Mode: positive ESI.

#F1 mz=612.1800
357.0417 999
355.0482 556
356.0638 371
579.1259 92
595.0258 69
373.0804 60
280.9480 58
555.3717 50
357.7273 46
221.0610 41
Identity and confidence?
Likely siloxane background ion. A better scan would help confirm this. RT 47.5 min.

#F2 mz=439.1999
327.0771 999 C18H16O4P+
383.1384 328 C22H24O4P+ loss of C4H8
328.0815 144
439.2017 85 C26H32O4P+ precursor
219.2372 66
137.0147 58
130.9920 54
223.0449 52
92.9174 51
Which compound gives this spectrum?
C26H32O4P+; most likely C26H31O4P as [M+H]+. No structure assigned. A better scan would help confirm this. RT 47.5 min.
Ranked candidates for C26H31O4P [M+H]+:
  bis(4-tert-butylphenyl) phenyl phosphate, CC(C)(C)c1ccc(OP(=O)(Oc2ccccc2)Oc2ccc(C(C)(C)C)cc2)cc1, p=0.23
  bis(2-tert-butylphenyl) phenyl phosphate, CC(C)(C)c1ccccc1OP(=O)(Oc1ccccc1)Oc1ccccc1C(C)(C)C, p=0.07
  none of these, p=0.70

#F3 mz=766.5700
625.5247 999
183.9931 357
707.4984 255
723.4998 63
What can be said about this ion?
Ion formula probably C44H81NO7P+. A better scan would help confirm this. RT 47.8 min.

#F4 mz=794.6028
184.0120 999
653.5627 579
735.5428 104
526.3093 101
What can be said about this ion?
Ion formula probably C46H85NO7P+. Class: Glycerophospholipids. A better scan would help confirm this. RT 47.9 min.

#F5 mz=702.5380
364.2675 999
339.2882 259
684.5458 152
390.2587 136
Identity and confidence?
Ion formula probably C39H77NO7P+. RT 48.0 min.

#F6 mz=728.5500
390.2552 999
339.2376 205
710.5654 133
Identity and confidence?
Ion formula probably C41H79NO7P+. Class: Glycerophospholipids. RT 48.0 min.

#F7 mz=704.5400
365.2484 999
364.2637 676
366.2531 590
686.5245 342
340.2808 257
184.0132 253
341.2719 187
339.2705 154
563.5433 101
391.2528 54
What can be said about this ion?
Ion formula probably C42H74NO7+. A better scan would help confirm this. RT 48.3 min.

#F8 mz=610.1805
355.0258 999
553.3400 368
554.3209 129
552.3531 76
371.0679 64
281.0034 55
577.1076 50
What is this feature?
Likely siloxane background ion. A better scan would help confirm this. RT 48.4 min.

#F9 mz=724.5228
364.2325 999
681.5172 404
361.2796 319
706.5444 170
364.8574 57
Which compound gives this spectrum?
Ion formula probably C41H75NO7P+. RT 48.4 min.

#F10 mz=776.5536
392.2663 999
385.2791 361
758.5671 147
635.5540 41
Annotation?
Ion formula probably C45H79NO7P+. Class: Glycerophospholipids. A better scan would help confirm this. RT 48.5 min.

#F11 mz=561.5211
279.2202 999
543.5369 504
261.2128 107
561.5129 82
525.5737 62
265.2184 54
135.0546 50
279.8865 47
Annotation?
Ion formula probably C37H69O3+. A better scan would help confirm this. Much of the strong signal is not assigned to this ion. RT 48.6 min.

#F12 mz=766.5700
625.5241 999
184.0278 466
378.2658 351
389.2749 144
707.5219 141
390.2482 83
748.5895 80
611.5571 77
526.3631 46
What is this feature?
Ion formula probably C44H81NO7P+. A better scan would help confirm this. RT 48.9 min.

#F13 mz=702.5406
364.2586 999 C18H39NO4P+
339.2636 252 C17H40O4P+
684.5480 144
392.2616 88
What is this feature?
Ion formula probably C39H77NO7P+. Class: Glycerophospholipids. RT 49.0 min.

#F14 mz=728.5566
390.2741 999 C20H41NO4P+
339.2459 211
710.5512 131
364.2558 50
Identity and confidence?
Probably PE O-36:3, C41H78NO7P, as [M+H]+. A better scan would help confirm this. RT 49.0 min.

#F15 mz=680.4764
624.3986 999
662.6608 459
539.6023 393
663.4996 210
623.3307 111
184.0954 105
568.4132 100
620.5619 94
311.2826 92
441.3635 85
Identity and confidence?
Ion formula probably C42H67NO4P+. This ion alone may not settle the call. Much of the strong signal is not assigned to this ion. RT 49.1 min.

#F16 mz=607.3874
439.2013 999 C26H32O4P+
495.2633 912 C30H40O4P+
383.1385 440 C22H24O4P+
327.0766 78 C18H16O4P+
Which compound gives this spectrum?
C38H56O4P+; most likely C38H55O4P as [M+H]+. No structure assigned. Class: Organic phosphoric acids and derivatives. RT 49.3 min.
Ranked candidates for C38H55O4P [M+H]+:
  CC(C)(C)c1ccc(OP(=O)(Oc2ccc(C(C)(C)C)cc2C(C)(C)C)Oc2ccc(C(C)(C)C)cc2C(C)(C)C)cc1 (in silico), p=0.16
  (2-tert-butylphenyl) bis(2,4-ditert-butylphenyl) phosphate, CC(C)(C)c1ccc(OP(=O)(Oc2ccccc2C(C)(C)C)Oc2ccc(C(C)(C)C)cc2C(C)(C)C)c(C(C)(C)C)c1, p=0.04
  none of these, p=0.80

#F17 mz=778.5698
392.2946 999 C27H38NO+
387.3218 461
760.5959 143
637.5840 68
392.9423 52
What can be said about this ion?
Ion formula probably C45H81NO7P+. Class: Glycerophospholipids. RT 49.5 min.

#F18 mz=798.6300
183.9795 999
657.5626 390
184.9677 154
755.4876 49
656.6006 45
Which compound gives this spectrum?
Ion formula probably C46H89NO7P+. A better scan would help confirm this. RT 49.6 min.

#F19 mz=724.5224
364.2592 999 C18H39NO4P+
361.2751 300 C26H35N+•
706.5621 146
681.5440 62
What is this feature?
Ion formula probably C41H75NO7P+. Class: Glycerophospholipids. RT 49.6 min.

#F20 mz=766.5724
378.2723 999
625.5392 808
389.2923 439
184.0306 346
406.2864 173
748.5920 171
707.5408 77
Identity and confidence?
Ion formula probably C44H81NO7P+. A better scan would help confirm this. RT 50.1 min.

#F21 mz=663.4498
551.3263 999 C34H48O4P+
607.3885 852 C38H56O4P+ loss of C4H8
663.4510 254 C42H64O4P+ precursor
495.2634 239 C30H40O4P+
Best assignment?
Tentatively Tris(2,4-di-tert-butylphenyl)phosphate, CC(C)(C)c1ccc(OP(=O)(Oc2ccc(C(C)(C)C)cc2C(C)(C)C)Oc2ccc(C(C)(C)C)cc2C(C)(C)C)c(C(C)(C)C)c1 (C42H63O4P, [M+H]+). RT 50.1 min.
Ranked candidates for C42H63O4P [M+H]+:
  Tris(2,4-di-tert-butylphenyl)phosphate, CC(C)(C)c1ccc(OP(=O)(Oc2ccc(C(C)(C)C)cc2C(C)(C)C)Oc2ccc(C(C)(C)C)cc2C(C)(C)C)c(C(C)(C)C)c1, p=0.50
  none of these, p=0.50

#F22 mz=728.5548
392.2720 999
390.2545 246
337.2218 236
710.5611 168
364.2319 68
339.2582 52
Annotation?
Composition C41H79NO7P+; not identified further. A better scan would help confirm this. RT 50.1 min.

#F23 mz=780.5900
184.0724 999 C5H15NO4P+
388.2905 316
639.5673 283 C43H75O3+
262.2516 253 C18H32N+
389.2938 209
387.2865 176 C25H39O3+
356.2925 105 C24H38NO+
95.0851 95 C7H11+
393.2933 94
93.0695 60 C7H9+
Identity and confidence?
Ion formula probably C45H83NO7P+. Class: Glycerophospholipids. RT 50.2 min.

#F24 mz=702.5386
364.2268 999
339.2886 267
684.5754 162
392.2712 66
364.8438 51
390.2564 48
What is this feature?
Composition C39H77NO7P+; not identified further. A better scan would help confirm this. RT 50.2 min.

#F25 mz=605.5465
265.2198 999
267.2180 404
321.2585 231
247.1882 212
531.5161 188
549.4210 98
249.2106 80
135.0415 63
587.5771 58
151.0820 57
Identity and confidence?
Ion formula probably C39H73O4+. A better scan would help confirm this. RT 50.3 min.

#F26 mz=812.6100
184.0478 999
752.5696 565 C44H81O7P+•
627.5887 446 C39H79O5+
753.5727 279
628.5610 92
185.0007 81
794.6984 76
751.6323 51
629.5706 43
Best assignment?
Ion formula probably C46H87NO8P+. A better scan would help confirm this. RT 50.3 min.

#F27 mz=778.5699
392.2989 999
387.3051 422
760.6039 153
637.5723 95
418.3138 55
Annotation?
Composition C45H81NO7P+; not identified further. A better scan would help confirm this. RT 50.5 min.

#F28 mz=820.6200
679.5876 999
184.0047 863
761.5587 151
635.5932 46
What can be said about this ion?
Ion formula probably C48H87NO7P+. A better scan would help confirm this. RT 50.7 min.

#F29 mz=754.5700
392.2831 999
613.5723 545
363.2742 304
736.5826 201
393.2698 184
364.2484 150
394.2739 94 C26H36NO2+
391.3477 69
362.2833 51 C26H36N+
What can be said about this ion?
Composition C43H81NO7P+; not identified further. Class: Glycerophospholipids. A better scan would help confirm this. RT 50.8 min.

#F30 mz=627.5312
515.3619 999
95.0851 964 C7H11+
341.3030 817 C21H41O3+
119.0849 741 C9H11+
91.0539 594 C7H7+
105.0694 480 C8H9+
109.1007 457 C8H13+
133.1004 422 C10H13+
93.0695 418 C7H9+
459.2995 351
What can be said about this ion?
Composition C41H71O4+; not identified further. Class: Glycerolipids. RT 50.9 min.

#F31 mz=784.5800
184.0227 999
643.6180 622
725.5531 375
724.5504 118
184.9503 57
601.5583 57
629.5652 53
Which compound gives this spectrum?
Ion formula probably C44H83NO8P+. A better scan would help confirm this. RT 51.0 min.

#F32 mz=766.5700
625.5260 999 C38H74O4P+
184.0149 433 C7H7NO3P+
406.2943 312 C24H40NO4+
378.2610 164 C22H36NO4+
707.5245 102 C41H74NO6P+•
748.5668 82
361.2386 72
389.2855 69
526.3294 46
392.2330 41 C22H35NO3P+
What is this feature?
Ion formula probably C44H81NO7P+. This ion alone may not settle the call. RT 51.2 min.

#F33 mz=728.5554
392.2672 999
390.2653 933
710.5687 274
337.2419 231
339.2552 201 C23H33NO+•
364.2418 147
365.2664 69 C22H37O4+
669.4277 58
587.5261 41
Annotation?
Ion formula probably C41H79NO7P+. Class: Glycerophospholipids. A better scan would help confirm this. RT 51.2 min.

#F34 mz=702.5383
364.2372 999
339.2673 250 C24H35O+
684.5556 157
392.2735 52
390.2640 43
Which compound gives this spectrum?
Composition C39H77NO7P+; not identified further. Class: Glycerophospholipids. A better scan would help confirm this. RT 51.3 min.

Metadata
Species: Homo sapiens
Instrument: LTQ Orbitrap Velos
Study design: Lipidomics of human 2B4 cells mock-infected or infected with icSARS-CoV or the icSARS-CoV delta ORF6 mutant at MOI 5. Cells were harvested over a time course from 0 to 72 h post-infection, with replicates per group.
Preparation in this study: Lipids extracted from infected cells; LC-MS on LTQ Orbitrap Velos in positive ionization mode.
Treatment: icSARS-CoV delta ORF6 mutant infection
Method: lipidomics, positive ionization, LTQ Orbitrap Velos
Time: 0 h post-infection
Dose: MOI 5
Strain: 2B4
Material: cells
Project: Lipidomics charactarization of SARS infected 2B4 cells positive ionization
